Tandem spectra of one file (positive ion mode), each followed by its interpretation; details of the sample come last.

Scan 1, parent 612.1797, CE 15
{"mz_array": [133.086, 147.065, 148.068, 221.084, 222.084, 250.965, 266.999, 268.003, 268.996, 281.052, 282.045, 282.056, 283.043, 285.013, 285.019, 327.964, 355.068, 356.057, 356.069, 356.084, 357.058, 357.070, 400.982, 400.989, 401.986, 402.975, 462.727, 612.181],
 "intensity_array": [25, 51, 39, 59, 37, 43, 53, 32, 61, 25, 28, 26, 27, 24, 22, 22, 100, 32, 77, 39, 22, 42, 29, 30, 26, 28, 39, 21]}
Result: Small ions: 147.065 C6H11O4+, 133.086 C6H13O3+. Commonly read as 133.086 (polyethylene glycol unit), though other structures fit. No confident formula. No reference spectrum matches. Observed at 0.2 min.

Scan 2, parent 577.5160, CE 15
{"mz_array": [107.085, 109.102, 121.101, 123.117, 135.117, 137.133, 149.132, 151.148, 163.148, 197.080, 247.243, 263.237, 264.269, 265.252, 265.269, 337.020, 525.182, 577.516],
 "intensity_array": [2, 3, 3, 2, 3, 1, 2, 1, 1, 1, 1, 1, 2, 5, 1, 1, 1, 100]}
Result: Small ions: 163.148 C12H19+, 151.148 C11H19+, 149.132 C11H17+, 137.133 C10H17+, 135.117 C10H15+, 123.117 C9H15+, 121.101 C9H13+, 109.102 C8H13+, 107.085 C8H11+. No confident formula. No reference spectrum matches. Observed at 1.2 min.

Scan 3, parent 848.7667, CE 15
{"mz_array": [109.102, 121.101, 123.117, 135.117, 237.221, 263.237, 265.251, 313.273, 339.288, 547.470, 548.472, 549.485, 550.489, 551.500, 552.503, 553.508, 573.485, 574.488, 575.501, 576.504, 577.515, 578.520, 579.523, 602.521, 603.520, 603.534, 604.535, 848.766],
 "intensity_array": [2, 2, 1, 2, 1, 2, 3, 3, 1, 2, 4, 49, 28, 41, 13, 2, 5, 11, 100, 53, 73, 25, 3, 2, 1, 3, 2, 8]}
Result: Ion formula C53H102NO6+; adduct and structure open. A better scan would help confirm this. Observed at 1.2 min.

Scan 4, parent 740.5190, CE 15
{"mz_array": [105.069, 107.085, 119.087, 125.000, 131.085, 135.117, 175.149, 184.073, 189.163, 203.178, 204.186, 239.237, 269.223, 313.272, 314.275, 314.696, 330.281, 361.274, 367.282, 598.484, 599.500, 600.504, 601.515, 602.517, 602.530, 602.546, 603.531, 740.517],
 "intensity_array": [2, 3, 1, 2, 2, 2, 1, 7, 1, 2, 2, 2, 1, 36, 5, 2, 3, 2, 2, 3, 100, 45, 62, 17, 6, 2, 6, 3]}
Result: Ion formula C41H75NO8P+; adduct and structure open. A better scan would help confirm this. Observed at 2.2 min.

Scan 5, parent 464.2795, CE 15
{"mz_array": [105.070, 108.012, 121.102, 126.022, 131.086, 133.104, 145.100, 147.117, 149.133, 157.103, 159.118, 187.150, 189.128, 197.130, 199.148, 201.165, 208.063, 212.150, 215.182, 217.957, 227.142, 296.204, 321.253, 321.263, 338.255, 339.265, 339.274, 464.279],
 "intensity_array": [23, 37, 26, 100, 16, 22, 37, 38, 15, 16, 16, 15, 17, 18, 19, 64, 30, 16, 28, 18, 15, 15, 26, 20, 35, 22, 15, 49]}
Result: Ion formula C26H42NO4S+; adduct and structure open. A better scan would help confirm this. Observed at 2.7 min.

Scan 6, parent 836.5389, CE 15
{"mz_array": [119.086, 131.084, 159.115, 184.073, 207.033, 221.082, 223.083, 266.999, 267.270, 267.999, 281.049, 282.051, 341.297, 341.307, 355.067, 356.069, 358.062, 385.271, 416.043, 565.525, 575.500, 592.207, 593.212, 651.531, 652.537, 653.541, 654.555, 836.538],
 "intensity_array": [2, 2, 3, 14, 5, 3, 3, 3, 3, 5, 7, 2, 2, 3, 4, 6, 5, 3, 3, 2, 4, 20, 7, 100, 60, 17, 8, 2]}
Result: Ion formula C46H79NO10P+; adduct and structure open. Observed at 3.8 min.

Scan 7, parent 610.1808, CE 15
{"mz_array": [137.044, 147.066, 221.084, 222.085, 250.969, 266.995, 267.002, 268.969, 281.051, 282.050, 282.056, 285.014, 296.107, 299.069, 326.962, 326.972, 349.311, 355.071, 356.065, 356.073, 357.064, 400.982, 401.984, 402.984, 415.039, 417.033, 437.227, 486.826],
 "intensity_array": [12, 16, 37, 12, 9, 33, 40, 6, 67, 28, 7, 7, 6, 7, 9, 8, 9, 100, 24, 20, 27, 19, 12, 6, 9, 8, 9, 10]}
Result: Small ions: 147.066 C6H11O4+. No confident formula. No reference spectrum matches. Observed at 4.9 min.

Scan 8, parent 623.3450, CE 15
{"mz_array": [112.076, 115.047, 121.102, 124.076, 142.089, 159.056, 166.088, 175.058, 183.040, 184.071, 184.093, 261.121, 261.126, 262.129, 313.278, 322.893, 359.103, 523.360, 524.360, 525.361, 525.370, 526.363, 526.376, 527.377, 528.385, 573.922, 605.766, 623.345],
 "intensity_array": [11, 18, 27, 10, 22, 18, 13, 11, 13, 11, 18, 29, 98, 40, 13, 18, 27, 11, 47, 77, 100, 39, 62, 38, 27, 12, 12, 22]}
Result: Mass differences fit H3PO4 to 525.370. Small ions: 124.076 C7H10NO+, 112.076 C6H10NO+. No confident formula. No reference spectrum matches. Observed at 6.7 min.

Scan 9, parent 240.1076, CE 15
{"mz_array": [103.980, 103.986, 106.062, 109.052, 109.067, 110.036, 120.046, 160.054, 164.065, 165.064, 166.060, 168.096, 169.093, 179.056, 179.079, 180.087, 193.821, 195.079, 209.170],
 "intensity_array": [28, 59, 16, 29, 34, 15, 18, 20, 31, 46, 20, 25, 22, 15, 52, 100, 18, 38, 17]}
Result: Ion formula C9H14N5O3+; adduct and structure open. A better scan would help confirm this. Some main peaks are unassigned, so the spectrum may be mixed. The spectrum may be mixed. Observed at 7.5 min.

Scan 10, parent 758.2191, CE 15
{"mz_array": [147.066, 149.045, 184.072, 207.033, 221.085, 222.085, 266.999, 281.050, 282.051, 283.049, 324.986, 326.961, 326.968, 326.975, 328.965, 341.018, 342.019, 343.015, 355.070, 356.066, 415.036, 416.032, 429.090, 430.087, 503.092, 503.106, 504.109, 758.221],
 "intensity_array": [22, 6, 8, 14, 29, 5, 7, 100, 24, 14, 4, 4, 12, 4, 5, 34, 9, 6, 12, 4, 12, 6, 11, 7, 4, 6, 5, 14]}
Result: Small ions: 149.045 C5H9O5+, 147.066 C6H11O4+. No confident formula. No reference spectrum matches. Observed at 8.3 min.

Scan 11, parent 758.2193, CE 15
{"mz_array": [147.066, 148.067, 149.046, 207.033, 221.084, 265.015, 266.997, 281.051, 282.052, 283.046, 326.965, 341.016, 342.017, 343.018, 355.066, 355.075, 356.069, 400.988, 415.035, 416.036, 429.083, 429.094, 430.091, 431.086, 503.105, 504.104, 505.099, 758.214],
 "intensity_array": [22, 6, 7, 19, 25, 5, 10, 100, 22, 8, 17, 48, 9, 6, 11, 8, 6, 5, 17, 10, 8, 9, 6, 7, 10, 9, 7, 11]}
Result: Likely siloxane background ion. Observed at 9.8 min.

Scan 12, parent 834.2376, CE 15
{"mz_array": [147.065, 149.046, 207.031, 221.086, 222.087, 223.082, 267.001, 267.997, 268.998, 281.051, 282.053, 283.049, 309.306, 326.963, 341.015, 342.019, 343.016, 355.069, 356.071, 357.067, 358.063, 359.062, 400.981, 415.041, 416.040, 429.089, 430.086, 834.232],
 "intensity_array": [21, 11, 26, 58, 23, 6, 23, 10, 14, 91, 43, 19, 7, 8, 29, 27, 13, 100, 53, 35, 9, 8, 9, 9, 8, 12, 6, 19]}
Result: Small ions: 149.046 C6H5N4O+, 147.065 C6H11O4+. No confident formula. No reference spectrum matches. Observed at 9.9 min.

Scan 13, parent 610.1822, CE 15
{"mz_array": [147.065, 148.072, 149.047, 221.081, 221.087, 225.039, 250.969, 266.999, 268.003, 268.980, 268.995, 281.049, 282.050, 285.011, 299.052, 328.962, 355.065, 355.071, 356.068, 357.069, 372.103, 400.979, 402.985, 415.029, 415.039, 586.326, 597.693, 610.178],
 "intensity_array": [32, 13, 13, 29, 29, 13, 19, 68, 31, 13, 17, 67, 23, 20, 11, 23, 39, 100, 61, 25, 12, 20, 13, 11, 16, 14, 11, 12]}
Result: Small ions: 149.047 C6H5N4O+. No confident formula. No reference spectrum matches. Observed at 11.2 min.

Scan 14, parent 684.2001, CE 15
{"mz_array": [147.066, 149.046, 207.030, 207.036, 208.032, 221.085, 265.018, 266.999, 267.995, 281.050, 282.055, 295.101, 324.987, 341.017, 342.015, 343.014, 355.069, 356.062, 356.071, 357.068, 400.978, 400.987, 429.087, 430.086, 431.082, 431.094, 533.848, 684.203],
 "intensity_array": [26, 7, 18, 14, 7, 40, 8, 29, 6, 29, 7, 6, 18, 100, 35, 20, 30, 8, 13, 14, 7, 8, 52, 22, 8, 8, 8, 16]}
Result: Small ions: 149.046 C6H5N4O+, 147.066 C7H7N4+. No confident formula. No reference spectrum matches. Observed at 11.3 min.

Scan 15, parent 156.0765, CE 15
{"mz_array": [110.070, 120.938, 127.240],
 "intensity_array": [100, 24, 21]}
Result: Ion formula C6H10N3O2+; adduct and structure open. A better scan would help confirm this. Observed at 12.0 min.

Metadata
Instrument: Waters SYNAPT G2-S
